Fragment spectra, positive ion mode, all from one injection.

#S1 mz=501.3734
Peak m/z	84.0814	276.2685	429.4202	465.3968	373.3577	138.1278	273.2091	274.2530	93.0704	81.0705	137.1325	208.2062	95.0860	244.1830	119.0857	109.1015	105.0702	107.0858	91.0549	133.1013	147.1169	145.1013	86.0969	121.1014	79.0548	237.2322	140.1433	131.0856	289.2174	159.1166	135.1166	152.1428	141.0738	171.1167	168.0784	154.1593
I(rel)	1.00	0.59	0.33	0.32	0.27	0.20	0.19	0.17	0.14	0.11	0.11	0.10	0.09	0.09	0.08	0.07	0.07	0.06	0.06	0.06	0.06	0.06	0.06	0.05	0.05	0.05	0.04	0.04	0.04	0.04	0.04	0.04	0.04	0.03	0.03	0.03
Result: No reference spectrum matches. Formula: undetermined. Fragments with one fitting formula: 138.1278 C9H16N+, 137.1325 C10H17+, 93.0704 C7H9+, 84.0814 C5H10N+, 81.0705 C6H9+. Commonly read as 84.0814 (lysine or pipecolate immonium), though other structures fit. Observed at 9.5 min.

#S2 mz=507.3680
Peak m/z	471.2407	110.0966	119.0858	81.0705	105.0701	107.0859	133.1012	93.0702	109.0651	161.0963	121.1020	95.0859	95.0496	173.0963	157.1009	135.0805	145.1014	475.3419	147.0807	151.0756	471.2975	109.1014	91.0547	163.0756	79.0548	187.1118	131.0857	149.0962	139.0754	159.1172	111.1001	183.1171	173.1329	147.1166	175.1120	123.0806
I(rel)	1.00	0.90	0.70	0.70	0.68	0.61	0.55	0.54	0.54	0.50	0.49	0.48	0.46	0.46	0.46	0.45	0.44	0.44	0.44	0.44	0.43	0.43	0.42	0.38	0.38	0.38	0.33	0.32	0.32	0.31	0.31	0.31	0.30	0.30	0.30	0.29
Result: Ion C30H51O6+, likely [M+H]+ of C30H50O6; structure open. Estimated probability 0.83. Observed at 9.6 min.

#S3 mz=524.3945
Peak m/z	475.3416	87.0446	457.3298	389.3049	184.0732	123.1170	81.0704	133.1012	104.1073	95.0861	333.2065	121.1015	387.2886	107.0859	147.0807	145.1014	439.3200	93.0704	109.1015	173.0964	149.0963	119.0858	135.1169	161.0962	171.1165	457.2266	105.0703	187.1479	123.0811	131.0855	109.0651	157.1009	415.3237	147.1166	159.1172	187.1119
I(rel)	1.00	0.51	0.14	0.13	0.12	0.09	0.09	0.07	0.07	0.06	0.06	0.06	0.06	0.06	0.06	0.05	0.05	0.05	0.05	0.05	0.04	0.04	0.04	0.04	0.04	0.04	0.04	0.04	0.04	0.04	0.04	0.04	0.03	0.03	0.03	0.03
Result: Peaks explained: 475.3416 C29H47O5+, 389.3049 C25H41O3+, 87.0446 C4H7O2+. Ion C30H54NO6+, likely [M+NH4]+ of C30H50O6; structure open. Estimated probability 0.79. Observed at 9.8 min.

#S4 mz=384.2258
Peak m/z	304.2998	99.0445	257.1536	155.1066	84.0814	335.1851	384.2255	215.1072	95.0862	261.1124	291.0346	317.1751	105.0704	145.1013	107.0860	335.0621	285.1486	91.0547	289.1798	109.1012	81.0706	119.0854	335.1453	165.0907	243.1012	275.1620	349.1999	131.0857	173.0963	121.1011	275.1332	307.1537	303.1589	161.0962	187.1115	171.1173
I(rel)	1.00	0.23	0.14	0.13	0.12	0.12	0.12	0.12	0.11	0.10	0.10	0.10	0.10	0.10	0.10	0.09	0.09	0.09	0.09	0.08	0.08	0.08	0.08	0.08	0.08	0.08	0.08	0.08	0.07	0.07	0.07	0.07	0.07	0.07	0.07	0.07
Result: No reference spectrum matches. Formula: undetermined. Fragments with one fitting formula: 155.1066 C9H15O2+, 105.0704 C8H9+, 99.0445 C5H7O2+, 95.0862 C7H11+, 84.0814 C5H10N+. Observed at 9.9 min.

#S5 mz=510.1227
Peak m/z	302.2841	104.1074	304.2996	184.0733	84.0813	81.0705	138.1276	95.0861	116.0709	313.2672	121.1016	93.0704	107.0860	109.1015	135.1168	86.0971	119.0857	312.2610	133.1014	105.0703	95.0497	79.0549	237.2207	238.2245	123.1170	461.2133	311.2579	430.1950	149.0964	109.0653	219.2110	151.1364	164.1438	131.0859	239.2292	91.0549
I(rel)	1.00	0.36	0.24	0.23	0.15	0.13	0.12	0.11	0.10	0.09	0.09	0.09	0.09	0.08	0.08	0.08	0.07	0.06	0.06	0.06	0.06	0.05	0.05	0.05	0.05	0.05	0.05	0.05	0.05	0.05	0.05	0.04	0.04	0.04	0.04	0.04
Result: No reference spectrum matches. Formula: undetermined. Fragments with one fitting formula: 138.1276 C9H16N+, 104.1074 C5H14NO+, 95.0861 C7H11+, 84.0813 C5H10N+, 81.0705 C6H9+. Commonly read as 104.1074 (choline), though other structures fit. Observed at 10.1 min.

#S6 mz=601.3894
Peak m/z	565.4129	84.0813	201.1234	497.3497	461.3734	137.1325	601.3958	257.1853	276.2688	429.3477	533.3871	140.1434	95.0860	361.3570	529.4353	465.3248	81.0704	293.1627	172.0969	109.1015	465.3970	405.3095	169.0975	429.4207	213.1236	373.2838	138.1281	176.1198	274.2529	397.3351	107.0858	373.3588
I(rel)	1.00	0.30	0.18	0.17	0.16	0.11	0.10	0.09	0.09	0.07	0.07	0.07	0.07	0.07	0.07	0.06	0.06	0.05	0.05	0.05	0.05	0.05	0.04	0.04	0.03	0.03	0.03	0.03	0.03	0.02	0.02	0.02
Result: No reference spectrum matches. Formula: undetermined. Fragments with one fitting formula: 140.1434 C9H18N+, 137.1325 C10H17+, 95.0860 C7H11+, 84.0813 C5H10N+, 81.0704 C6H9+. Commonly read as 84.0813 (lysine or pipecolate immonium), though other structures fit. Observed at 10.4 min.

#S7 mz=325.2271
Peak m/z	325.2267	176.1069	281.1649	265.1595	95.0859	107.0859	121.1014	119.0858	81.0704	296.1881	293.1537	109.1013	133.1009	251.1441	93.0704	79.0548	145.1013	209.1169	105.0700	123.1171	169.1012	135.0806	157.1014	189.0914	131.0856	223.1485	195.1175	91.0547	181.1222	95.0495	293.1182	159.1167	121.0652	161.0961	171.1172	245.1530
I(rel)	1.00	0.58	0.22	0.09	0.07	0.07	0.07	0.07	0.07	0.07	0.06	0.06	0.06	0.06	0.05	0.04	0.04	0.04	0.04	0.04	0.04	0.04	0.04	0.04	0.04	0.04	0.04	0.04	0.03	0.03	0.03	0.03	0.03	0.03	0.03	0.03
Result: Fragment formulas: 281.1649 C18H21N2O+, 265.1595 C19H21O+, 176.1069 C11H14NO+. Tentative composition C21H29N2O+. Estimated probability 0.74. Observed at 10.5 min.

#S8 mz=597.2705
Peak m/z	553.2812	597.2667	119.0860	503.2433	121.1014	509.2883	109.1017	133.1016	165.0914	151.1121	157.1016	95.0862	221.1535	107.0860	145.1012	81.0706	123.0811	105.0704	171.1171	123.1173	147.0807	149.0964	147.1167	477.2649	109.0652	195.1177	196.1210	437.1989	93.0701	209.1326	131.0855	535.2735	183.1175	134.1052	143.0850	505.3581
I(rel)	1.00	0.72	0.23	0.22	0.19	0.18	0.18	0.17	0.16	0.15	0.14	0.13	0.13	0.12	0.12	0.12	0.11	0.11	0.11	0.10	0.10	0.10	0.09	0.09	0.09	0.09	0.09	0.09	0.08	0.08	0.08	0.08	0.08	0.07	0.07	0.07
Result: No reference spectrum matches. Tentative formulas, best first: C33H41O10+ (score 0.27, explains 95%); C34H37N4O6+ (score 0.08, explains 95%). Losses from the precursor: CO2 to 553.2812. Fragments with one fitting formula: 151.1121 C10H15O+, 133.1016 C10H13+, 121.1014 C9H13+, 119.0860 C9H11+, 109.1017 C8H13+. Observed at 10.9 min.

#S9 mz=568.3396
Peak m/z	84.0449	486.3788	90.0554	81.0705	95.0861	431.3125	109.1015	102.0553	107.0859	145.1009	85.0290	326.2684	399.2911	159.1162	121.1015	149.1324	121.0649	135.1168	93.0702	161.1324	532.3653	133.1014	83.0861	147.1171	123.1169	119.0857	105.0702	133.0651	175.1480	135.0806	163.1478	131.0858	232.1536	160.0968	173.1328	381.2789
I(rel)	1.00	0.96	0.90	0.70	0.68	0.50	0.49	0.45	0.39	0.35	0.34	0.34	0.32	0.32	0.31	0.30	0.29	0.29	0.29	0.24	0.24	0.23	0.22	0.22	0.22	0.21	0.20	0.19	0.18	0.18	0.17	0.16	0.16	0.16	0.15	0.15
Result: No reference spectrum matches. Formula: undetermined. Losses from the precursor: HCl to 532.3653. Fragments with one fitting formula: 109.1015 C8H13+, 95.0861 C7H11+, 90.0554 C3H8NO2+, 84.0449 C4H6NO+, 81.0705 C6H9+. Commonly read as 84.0449 (glutamate or glutamine fragment), though other structures fit. Observed at 11.2 min.

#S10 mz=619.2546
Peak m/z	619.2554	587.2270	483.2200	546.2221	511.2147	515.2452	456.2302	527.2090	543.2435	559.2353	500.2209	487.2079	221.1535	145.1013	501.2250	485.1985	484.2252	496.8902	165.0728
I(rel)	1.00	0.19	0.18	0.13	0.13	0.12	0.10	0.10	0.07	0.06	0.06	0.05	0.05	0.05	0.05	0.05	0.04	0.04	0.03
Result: Assigned ions: 511.2147 C33H27N4O2+, 483.2200 C32H27N4O+, 456.2302 C28H30N3O3+. Ion C36H35N4O6+, likely [M+H]+ of C36H34N4O6; structure open. Likely class: Tetrapyrroles and derivatives. Estimated probability 0.93. Observed at 11.3 min.

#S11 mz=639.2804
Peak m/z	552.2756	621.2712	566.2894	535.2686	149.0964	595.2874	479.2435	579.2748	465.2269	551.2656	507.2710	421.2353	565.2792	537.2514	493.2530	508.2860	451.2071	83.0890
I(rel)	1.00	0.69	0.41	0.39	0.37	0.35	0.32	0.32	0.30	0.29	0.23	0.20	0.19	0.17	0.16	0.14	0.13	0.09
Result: Tentative composition C36H39N4O7+. This spectrum alone may not be enough to confirm it. Estimated probability 0.61. Observed at 11.5 min.

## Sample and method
Source given for the study: environmental samples
Acquired on: Q Exactive
Study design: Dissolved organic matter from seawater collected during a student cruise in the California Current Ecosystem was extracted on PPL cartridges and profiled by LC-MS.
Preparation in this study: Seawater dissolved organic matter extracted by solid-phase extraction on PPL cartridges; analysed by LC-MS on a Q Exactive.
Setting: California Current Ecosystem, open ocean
Material: seawater dissolved organic matter
Extract: solid-phase extraction, PPL cartridge
Title: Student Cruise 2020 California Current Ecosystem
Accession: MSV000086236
